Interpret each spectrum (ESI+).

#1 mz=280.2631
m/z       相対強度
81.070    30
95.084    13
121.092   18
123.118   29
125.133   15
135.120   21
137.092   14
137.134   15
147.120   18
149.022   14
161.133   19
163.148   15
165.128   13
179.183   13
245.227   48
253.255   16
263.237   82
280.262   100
The ion is C18H34NO+. Retention 534 s.

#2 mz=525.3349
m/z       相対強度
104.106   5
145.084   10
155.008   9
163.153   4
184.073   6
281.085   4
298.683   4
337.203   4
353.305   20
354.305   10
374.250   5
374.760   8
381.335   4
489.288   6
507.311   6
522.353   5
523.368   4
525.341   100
No confident formula. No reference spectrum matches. Retention 537 s.

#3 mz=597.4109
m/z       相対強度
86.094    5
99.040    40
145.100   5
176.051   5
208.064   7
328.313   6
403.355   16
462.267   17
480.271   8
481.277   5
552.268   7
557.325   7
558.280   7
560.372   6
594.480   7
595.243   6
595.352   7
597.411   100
Fragments with one fitting formula: 145.100 C11H13+. No confident formula. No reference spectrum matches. Retention 534 s.

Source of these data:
Organism or sample type: Mus musculus
MS platform: maXis
Treatment: normal chow diet
Strain: FVB
Method: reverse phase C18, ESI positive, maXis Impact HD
Extract: ethanol-water (9:1)
Time: 2-3 months
Antibiotics: none
Material: feces
Dataset: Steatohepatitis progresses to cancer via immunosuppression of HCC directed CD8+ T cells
